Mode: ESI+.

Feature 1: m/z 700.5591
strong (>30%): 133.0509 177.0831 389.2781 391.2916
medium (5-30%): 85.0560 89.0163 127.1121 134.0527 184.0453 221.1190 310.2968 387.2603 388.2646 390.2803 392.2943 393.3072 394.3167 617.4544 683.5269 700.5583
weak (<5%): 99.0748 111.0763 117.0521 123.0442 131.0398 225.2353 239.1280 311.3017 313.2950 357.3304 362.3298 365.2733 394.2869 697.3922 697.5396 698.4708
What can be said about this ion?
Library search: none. No confident formula. Small ions: 133.0509 C6H5N4+, 127.1121 C8H15O+. Retention 253 s.

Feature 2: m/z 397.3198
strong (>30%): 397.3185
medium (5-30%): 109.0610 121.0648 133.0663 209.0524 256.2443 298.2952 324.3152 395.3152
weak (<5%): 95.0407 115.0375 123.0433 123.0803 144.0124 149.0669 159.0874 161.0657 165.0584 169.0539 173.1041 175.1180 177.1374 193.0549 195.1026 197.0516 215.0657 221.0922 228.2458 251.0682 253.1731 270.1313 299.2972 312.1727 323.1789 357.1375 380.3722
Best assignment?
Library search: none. No confident formula. Small ions: 123.0803 C8H11O+, 121.0648 C8H9O+. Retention 259 s.

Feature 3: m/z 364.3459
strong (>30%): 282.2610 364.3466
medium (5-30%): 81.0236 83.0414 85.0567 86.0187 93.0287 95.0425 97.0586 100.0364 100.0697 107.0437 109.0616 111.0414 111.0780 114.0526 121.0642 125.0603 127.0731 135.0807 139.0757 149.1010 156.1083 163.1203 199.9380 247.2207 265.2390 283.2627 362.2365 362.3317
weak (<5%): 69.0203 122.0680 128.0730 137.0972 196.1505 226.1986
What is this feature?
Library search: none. No confident formula. Small ions: 139.0757 C8H11O2+, 135.0807 C9H11O+. Retention 269 s.

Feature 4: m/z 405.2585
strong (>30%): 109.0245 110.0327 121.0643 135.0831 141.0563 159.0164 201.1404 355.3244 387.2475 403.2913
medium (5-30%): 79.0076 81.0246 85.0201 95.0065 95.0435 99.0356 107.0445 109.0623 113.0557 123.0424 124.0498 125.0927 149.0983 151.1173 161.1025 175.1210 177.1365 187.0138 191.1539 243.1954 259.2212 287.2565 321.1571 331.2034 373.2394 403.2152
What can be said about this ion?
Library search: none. No confident formula. Precursor loses H2O to 387.2475. Small ions: 121.0643 C8H9O+. Retention 273 s.

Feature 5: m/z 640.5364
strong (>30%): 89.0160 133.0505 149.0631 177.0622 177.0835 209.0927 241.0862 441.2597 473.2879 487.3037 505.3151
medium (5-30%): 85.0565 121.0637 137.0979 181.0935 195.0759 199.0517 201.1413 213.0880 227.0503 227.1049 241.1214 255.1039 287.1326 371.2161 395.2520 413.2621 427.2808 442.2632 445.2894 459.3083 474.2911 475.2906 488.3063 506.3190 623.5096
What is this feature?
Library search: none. No confident formula. Precursor loses NH3 to 623.5096. Small ions: 133.0505 C6H5N4+. Retention 275 s.

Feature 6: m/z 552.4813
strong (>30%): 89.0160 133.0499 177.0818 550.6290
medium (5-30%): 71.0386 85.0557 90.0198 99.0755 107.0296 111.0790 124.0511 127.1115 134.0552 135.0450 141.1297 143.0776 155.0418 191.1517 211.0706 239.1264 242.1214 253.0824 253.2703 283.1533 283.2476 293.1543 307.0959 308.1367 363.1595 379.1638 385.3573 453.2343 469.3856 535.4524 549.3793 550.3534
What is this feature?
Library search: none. No confident formula. Small ions: 133.0499 C5H9O4+, 127.1115 C8H15O+. Retention 277 s.

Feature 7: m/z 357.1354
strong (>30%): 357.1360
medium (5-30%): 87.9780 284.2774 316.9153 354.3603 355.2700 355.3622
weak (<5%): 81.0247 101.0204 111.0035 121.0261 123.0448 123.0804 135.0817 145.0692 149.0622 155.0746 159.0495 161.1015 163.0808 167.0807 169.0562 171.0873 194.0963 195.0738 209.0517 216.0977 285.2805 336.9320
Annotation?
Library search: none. No confident formula. Small ions: 171.0873 C6H11N4O2+, 123.0804 C8H11O+. Retention 279 s.

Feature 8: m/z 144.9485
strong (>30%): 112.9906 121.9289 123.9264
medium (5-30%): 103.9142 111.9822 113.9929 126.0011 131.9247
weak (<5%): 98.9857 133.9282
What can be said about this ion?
Reads as inorganic or metal-containing ion. Retention 293 s.

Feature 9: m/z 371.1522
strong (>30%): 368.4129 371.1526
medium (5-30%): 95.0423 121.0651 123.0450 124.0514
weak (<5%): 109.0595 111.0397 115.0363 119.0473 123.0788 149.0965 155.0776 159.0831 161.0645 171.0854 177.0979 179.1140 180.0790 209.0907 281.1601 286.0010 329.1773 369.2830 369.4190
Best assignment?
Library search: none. No confident formula. Small ions: 149.0965 C10H13O+, 121.0651 C8H9O+. Retention 304 s.

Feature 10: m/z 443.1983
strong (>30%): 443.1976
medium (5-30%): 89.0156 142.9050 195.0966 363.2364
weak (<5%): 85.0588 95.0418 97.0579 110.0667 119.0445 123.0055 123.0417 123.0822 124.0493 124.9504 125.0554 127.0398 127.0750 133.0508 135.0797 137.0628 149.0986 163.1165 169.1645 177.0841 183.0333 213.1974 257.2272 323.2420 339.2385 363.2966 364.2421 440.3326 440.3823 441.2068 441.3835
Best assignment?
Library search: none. No confident formula. Small ions: 133.0508 C6H5N4+, 127.0750 C7H11O2+. Retention 312 s.

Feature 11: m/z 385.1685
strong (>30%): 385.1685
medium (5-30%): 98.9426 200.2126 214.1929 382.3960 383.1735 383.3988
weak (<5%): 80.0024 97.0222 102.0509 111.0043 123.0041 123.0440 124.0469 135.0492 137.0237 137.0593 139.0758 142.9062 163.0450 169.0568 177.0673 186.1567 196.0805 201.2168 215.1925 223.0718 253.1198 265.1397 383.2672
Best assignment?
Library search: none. No confident formula. Small ions: 139.0758 C8H11O2+. Retention 330 s.

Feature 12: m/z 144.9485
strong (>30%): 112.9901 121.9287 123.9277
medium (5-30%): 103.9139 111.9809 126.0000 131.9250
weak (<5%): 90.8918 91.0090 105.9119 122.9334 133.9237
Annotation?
Reads as inorganic or metal-containing ion. Retention 335 s.

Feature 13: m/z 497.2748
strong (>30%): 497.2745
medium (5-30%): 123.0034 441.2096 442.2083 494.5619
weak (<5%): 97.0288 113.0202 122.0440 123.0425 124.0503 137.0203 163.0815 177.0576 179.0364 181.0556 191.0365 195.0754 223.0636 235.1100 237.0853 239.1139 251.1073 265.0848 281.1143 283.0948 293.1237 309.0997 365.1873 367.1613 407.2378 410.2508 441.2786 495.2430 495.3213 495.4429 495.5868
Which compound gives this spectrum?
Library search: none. No confident formula. Small ions: 124.0503 C5H6N3O+, 97.0288 C5H5O2+. Retention 340 s.

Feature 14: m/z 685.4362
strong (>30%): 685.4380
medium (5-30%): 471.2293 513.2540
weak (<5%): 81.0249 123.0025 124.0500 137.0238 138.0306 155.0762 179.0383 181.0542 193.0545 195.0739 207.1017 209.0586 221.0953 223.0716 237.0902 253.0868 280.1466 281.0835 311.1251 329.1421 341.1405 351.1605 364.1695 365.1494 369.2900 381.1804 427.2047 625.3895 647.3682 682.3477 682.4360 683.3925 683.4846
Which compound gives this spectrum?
The ion is C42H63NaO4P+. Another ion of the same compound would help confirm this. Retention 351 s.

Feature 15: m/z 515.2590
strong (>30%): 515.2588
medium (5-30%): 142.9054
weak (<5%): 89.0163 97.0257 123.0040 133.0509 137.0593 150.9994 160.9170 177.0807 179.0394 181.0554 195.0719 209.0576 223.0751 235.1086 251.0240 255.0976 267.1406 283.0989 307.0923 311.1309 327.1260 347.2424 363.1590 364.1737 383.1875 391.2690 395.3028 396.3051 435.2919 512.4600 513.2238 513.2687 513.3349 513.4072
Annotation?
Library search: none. No confident formula. Precursor loses HPO3 to 435.2919. Small ions: 133.0509 C6H5N4+. Retention 359 s.

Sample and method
Sample origin: Pseudo-nitzschia multistriata
MS platform: impact HD
Preparation in this study: Cells dried and extracted with methanol; supernatants extracted by C18 solid phase extraction and eluted with methanol. UPLC Kinetex C18 column, Bruker Maxis Impact Q-TOF, ESI positive mode.
Sample metadata: material: culture supernatant (exometabolome); extract: methanol; C18 solid phase extraction
Title: Pseudo-nitzschia multistriata
Accession: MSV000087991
